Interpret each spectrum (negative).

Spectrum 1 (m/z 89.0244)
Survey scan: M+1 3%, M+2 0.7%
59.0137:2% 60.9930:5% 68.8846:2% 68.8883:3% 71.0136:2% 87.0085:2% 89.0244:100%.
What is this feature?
Tentatively Dihydroxyacetone, O=C(CO)CO or a related isomer (C3H6O3, [M-H]-). It comes off at 4.1 min. CE 30.
Ranked candidates for C3H6O3 [M-H]-: 0.33 Dihydroxyacetone, O=C(CO)CO; 0.15 Lactic acid, CC(O)C(=O)O; 0.07 3-hydroxypropionic acid, O=C(O)CCO; 0.45 other
Peak assignments: 59.0137 C2H3O2- (loss of CH2O); 60.9930 CHO3- (loss of C2H4); 71.0136 C3H3O2- (loss of H2O); 89.0244 C3H5O3- (precursor)

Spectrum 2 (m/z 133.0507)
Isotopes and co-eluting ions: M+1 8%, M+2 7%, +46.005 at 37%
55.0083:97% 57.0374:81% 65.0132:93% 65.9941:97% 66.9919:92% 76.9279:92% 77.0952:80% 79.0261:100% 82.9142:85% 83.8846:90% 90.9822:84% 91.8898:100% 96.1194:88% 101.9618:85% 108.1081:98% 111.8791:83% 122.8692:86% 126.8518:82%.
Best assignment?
Ion C5H9O4-, likely [M-H]- of C5H10O4; structure open. Much of the strong signal is not assigned to this ion. It comes off at 1.6 min. CE 30.

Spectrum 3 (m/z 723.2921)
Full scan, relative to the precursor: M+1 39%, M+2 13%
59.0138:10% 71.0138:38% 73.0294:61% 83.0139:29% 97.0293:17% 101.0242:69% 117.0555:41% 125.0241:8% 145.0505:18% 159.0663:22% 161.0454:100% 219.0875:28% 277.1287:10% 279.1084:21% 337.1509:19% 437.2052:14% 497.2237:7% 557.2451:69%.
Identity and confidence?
Tentative formulas, best first: C41H43N2O10- (100% of fragment height). It comes off at 4.6 min. CE 30.

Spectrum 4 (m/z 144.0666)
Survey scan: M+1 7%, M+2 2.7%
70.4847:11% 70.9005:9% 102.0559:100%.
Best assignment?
Ion C6H10NO3-, likely [M-H]- of C6H11NO3; structure open. Class: Carboxylic acids and derivatives. This scan alone may not settle the call. It comes off at 2.7 min. CE 30.
Ranked candidates for C6H11NO3 [M-H]-: 0.37 4-acetamidobutanoate, CC(=O)NCCCC(=O)O; 0.12 2-acetamidobutanoic acid, CCC(NC(C)=O)C(=O)O; 0.07 N-acetyl-2-methylalanine, CC(=O)NC(C)(C)C(=O)O; 0.44 other
Peak assignments: 102.0559 C4H8NO2- (loss of C2H2O)

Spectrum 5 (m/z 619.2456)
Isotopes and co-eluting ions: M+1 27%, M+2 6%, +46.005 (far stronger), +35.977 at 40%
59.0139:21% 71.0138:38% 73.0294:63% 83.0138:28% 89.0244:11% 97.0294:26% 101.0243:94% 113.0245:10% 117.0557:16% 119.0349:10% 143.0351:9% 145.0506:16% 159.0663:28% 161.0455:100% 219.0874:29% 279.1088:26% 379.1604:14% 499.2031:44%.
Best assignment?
Ion C24H43O18-, likely [M-H]- of C24H44O18; structure open. It comes off at 2.1 min. CE 30.
Peak assignments: 59.0139 C2H3O2-; 71.0138 C3H3O2-; 73.0294 C3H5O2-; 83.0138 C4H3O2-; 89.0244 C3H5O3-; 97.0294 C5H5O2-; 101.0243 C4H5O3-; 113.0245 C5H5O3-; 117.0557 C5H9O3-; 119.0349 C4H7O4-; 143.0351 C6H7O4-; 145.0506 C6H9O4-; 159.0663 C7H11O4-; 161.0455 C6H9O5-; 219.0874 C9H15O6-; 279.1088 C11H19O8-; 379.1604 C16H27O10-; 499.2031 C20H35O14- (loss of C4H8O4)

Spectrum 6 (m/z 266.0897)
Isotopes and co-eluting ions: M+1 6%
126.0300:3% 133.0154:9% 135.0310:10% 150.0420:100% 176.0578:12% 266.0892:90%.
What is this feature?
[M-H]- of C10H13N5O4, probably 2'-Deoxyguanosine, N=c1nc(O)c2ncn(C3CC(O)C(CO)O3)c2[nH]1. Class: Purine nucleosides. It comes off at 1.6 min. CE 30.
Ranked candidates for C10H13N5O4 [M-H]-: 0.80 2'-Deoxyguanosine, N=c1nc(O)c2ncn(C3CC(O)C(CO)O3)c2[nH]1; 0.20 other
Peak assignments: 135.0310 C5H3N4O- (loss of C5H9NO3); 150.0420 C5H4N5O- (loss of C5H8O3); 176.0578 C7H6N5O- (loss of C3H6O3); 266.0892 C10H12N5O4- (precursor)

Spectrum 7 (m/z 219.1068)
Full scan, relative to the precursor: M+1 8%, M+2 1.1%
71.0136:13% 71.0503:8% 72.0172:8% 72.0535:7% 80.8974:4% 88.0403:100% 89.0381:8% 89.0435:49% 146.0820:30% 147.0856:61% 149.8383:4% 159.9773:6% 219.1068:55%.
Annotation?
[M-H]- of C9H17NO5, probably pantothenic acid, CC(C)(CO)C(O)C(=O)NCCC(=O)O. Class: Organooxygen compounds. The selected precursor is its M+1 isotope peak. It comes off at 3.3 min. CE 30.

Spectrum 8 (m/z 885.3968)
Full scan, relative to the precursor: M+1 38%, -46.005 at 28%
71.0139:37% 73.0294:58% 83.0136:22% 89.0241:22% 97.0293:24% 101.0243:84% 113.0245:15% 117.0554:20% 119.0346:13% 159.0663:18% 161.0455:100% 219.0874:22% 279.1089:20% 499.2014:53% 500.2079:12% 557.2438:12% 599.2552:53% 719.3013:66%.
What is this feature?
No annotation. It comes off at 4.3 min. CE 30.

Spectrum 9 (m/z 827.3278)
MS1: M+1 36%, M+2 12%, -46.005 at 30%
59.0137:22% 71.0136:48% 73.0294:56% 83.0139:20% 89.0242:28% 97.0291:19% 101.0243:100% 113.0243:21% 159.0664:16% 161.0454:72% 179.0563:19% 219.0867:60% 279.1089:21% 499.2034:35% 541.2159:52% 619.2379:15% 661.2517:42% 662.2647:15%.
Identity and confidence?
Unknown. It comes off at 2.3 min. CE 30.

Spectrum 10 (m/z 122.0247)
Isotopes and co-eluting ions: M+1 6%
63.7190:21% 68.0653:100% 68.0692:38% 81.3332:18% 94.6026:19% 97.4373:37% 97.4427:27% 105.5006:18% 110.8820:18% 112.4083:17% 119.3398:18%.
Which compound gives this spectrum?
Ion formula C6H4NO2-; adduct and structure open. Much of the strong signal is not assigned to this ion. It comes off at 2.6 min. CE 30.

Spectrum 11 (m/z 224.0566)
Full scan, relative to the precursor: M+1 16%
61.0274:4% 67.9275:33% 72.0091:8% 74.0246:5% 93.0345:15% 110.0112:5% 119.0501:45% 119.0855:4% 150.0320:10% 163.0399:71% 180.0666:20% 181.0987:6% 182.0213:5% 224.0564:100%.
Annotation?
Tentatively 3-carboxytyrosine, NC(Cc1ccc(O)c(C(=O)O)c1)C(=O)O (C10H11NO5, [M-H]-). Class: Carboxylic acids and derivatives. It comes off at 2.4 min. CE 30.
Ranked candidates for C10H11NO5 [M-H]-: 0.61 3-carboxytyrosine, NC(Cc1ccc(O)c(C(=O)O)c1)C(=O)O; 0.03 3-[(2S)-2-amino-2-carboxyethyl]-2-hydroxybenzoic acid, NC(Cc1cccc(C(=O)O)c1O)C(=O)O; 0.03 2-[(2S)-2-amino-2-carboxyethyl]-5-hydroxybenzoic acid, NC(Cc1ccc(O)cc1C(=O)O)C(=O)O; 0.33 other
Peak assignments: 72.0091 C2H2NO2- (loss of C8H8O3); 74.0246 C2H4NO2- (loss of C8H6O3); 93.0345 C6H5O- (loss of C4H5NO4); 119.0501 C8H7O- (loss of C2H3NO4); 150.0320 C8H6O3-•; 163.0399 C9H7O3- (loss of CH3NO2); 180.0666 C9H10NO3- (loss of CO2); 224.0564 C10H10NO5- (precursor)

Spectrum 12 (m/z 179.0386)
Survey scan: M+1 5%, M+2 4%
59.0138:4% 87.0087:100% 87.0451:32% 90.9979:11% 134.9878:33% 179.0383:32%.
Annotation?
Best ion formula, uncertain: C6H11O4S-. It comes off at 2.3 min. CE 30.
Ranked candidates for C5H10O2S [M+HCOO]-: 0.29 Ethyl 3-mercaptopropionate, CCOC(=O)CCS; 0.04 Ethyl (methylthio)acetate, CCOC(=O)CSC; 0.67 other
Peak assignments: 87.0087 C3H3O3- (loss of C3H8OS); 87.0451 C4H7O2- (loss of C2H4O2S); 179.0383 C6H11O4S- (precursor)

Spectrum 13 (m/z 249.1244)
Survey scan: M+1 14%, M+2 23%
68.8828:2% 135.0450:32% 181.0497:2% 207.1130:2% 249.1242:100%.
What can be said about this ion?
Best ion formula, uncertain: C13H17N2O3-. It comes off at 4.1 min. CE 30.
Ranked candidates for C13H18N2O3 [M-H]-: 0.23 Caffeoyl putrescin, NCCCCNC(=O)C=Cc1ccc(O)c(O)c1; 0.77 other
Peak assignments: 135.0450 C8H7O2- (loss of C5H10N2O); 207.1130 C11H15N2O2- (loss of C2H2O); 249.1242 C13H17N2O3- (precursor)

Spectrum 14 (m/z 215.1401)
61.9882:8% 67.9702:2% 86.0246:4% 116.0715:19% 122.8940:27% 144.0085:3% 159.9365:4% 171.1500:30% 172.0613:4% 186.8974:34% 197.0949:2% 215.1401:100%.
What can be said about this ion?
Ion formula C10H19N2O3-; adduct and structure open. The spectrum may be mixed. It comes off at 2.3 min. CE 30.

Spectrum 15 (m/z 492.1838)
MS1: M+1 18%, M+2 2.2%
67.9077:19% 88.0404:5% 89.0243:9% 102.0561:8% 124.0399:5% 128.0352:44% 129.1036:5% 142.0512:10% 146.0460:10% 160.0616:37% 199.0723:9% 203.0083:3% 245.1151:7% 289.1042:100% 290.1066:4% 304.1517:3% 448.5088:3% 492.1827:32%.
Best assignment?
Tentatively CC(=O)NC1C(O)OC(CO)C(O)C1OC(C)C(=O)NC(C)C(=O)NC(CCC(=O)O)C(=O)O or a related isomer (C19H31N3O12, [M-H]-). It comes off at 2.4 min. CE 30.
Ranked candidates for C19H31N3O12 [M-H]-: 0.13 CC(=O)NC1C(O)OC(CO)C(O)C1OC(C)C(=O)NC(C)C(=O)NC(CCC(=O)O)C(=O)O; 0.05 CC(=O)N(C(C)C(=O)NC(CCC(=O)O)C(=O)O)C1OC(CO)C(O)C(OC(C)C(=O)O)C1N; 0.82 other
Peak assignments: 88.0404 C3H6NO2-; 89.0243 C3H5O3-; 102.0561 C4H8NO2-; 124.0399 C6H6NO2-; 128.0352 C5H6NO3-; 129.1036 C6H13N2O-; 142.0512 C6H8NO3-; 146.0460 C5H8NO4-; 160.0616 C6H10NO4-; 199.0723 C8H11N2O4-; 245.1151 C10H17N2O5-; 289.1042 C11H17N2O7-; 492.1827 C19H30N3O12- (precursor)

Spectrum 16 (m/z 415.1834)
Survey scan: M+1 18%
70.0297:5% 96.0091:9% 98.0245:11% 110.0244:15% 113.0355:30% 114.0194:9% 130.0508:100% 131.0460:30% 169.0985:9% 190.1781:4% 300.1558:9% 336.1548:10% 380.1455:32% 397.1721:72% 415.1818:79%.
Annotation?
Tentative formulas, best first: C17H27N4O8- (92% of fragment height); C23H25F2N2O3- (97% of fragment height). The first would be C17H28N4O8 as [M-H]-. If C17H27N4O8-: fragment formulas: 397.1721 C17H25N4O7-, 380.1455 C17H22N3O7-, 300.1558 C13H22N3O5-, 169.0985 C8H13N2O2-, 131.0460 C4H7N2O3-, 130.0508 C5H8NO3-, 114.0194 C4H4NO3-, 113.0355 C4H5N2O2-, 110.0244 C5H4NO2-, 98.0245 C4H4NO2-, 96.0091 C4H2NO2-, 70.0297 C3H4NO-. Losses from the precursor: H2O to 397.1721, H2O + NH3 to 380.1455. It comes off at 4.5 min. CE 30.

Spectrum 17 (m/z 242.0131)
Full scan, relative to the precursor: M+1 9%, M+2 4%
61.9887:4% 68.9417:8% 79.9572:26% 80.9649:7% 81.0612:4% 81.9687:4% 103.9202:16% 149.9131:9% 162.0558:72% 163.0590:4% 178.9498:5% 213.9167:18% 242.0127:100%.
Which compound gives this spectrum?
Ion C9H8NO5S-, likely [M-H]- of C9H9NO5S; structure open. Class: Organic sulfuric acids and derivatives. This scan alone may not settle the call. It comes off at 4.2 min. CE 30.
Ranked candidates for C9H9NO5S [M-H]-: 0.17 (6-methoxy-1H-indol-5-yl) hydrogen sulfate, COc1cc2[nH]ccc2cc1OS(=O)(=O)O; 0.07 Cn1ccc2cc(OS(=O)(=O)O)c(O)cc21 (in silico); 0.76 other
Peak assignments: 80.9649 HO3S- (loss of C9H7NO2); 162.0558 C9H8NO2- (loss of SO3); 242.0127 C9H8NO5S- (precursor)

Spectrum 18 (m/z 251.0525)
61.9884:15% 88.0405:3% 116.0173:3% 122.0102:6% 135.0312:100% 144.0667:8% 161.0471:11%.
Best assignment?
No annotation. The spectrum may be mixed. It comes off at 1.6 min. CE 30.

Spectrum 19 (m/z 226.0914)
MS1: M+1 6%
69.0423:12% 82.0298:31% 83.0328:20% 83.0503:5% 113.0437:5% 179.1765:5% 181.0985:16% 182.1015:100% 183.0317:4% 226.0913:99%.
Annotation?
Ion formula C10H13N2O4-; adduct and structure open. The selected precursor is its M+1 isotope peak. It comes off at 3.2 min. CE 30.

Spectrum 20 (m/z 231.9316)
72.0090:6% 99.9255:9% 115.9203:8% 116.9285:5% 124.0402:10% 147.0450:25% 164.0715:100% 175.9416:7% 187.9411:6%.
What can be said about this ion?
No annotation. The spectrum may be mixed. It comes off at 2.7 min. CE 30.

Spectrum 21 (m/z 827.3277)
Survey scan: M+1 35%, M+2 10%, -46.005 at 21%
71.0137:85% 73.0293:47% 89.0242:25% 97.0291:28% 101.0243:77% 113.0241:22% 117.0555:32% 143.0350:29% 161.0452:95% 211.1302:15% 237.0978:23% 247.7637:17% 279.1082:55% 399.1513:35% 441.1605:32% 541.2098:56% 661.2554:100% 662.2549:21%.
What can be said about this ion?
No confident match or formula. It comes off at 3.5 min. CE 30.

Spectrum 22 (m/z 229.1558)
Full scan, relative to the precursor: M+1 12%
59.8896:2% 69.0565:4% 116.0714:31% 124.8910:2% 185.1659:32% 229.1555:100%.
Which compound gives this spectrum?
Ion C11H21N2O3-, likely [M-H]- of C11H22N2O3; structure open. Class: Carboxylic acids and derivatives. It comes off at 4.0 min. CE 30.
Ranked candidates for C11H22N2O3 [M-H]-: 0.30 Leucylvaline, CC(C)CC(N)C(=O)NC(C(=O)O)C(C)C; 0.08 H-Ile-Val-OH, CCC(C)C(N)C(=O)NC(C(=O)O)C(C)C; 0.03 CC(C)N(CC(=O)O)C(=O)NCC(C)(C)C; 0.59 other
Peak assignments: 116.0714 C5H10NO2- (loss of C6H11NO); 185.1659 C10H21N2O- (loss of CO2); 229.1555 C11H21N2O3- (precursor)

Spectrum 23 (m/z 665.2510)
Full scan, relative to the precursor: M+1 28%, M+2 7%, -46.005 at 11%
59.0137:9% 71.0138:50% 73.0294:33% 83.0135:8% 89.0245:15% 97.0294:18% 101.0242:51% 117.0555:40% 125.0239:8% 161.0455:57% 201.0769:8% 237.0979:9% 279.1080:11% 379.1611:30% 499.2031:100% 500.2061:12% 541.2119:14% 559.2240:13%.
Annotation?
Best ion formula, uncertain: C25H45O20-. It comes off at 3.8 min. CE 30.
Peak assignments: 59.0137 C2H3O2-; 71.0138 C3H3O2-; 73.0294 C3H5O2-; 83.0135 C4H3O2-; 89.0245 C3H5O3-; 97.0294 C5H5O2-; 101.0242 C4H5O3-; 117.0555 C5H9O3-; 125.0239 C6H5O3-; 161.0455 C6H9O5-; 201.0769 C9H13O5-; 237.0979 C9H17O7-; 279.1080 C11H19O8-; 379.1611 C16H27O10-; 499.2031 C20H35O14- (loss of C5H10O6); 541.2119 C22H37O15- (loss of C3H8O5); 559.2240 C22H39O16- (loss of C3H6O4)

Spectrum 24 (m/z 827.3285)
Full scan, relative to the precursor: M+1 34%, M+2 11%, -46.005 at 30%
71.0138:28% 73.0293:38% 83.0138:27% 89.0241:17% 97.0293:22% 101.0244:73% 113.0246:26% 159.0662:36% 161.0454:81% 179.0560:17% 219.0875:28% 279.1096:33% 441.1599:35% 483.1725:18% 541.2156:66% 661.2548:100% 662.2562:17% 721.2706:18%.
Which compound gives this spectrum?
Not annotated. It comes off at 1.7 min. CE 30.

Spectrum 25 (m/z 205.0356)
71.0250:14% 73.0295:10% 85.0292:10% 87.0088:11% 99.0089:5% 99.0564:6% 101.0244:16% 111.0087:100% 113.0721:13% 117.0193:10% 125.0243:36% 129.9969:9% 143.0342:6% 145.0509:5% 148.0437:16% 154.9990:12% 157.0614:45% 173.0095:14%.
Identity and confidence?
Ion formula C7H9O7-; adduct and structure open. Class: Carboxylic acids and derivatives. This scan alone may not settle the call. The spectrum may be mixed. It comes off at 1.6 min. CE 30.
Peak assignments: 73.0295 C3H5O2- (loss of C4H4O5); 85.0292 C4H5O2- (loss of C3H4O5); 87.0088 C3H3O3- (loss of C4H6O4); 99.0089 C4H3O3- (loss of C3H6O4); 101.0244 C4H5O3- (loss of C3H4O4); 111.0087 C5H3O3- (loss of C2H6O4); 117.0193 C4H5O4- (loss of C3H4O3); 125.0243 C6H5O3- (loss of CH4O4); 143.0342 C6H7O4- (loss of CH2O3); 173.0095 C6H5O6- (loss of CH4O)

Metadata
Acquired on: Thermo Scientific Q Exactive Plus
MassIVE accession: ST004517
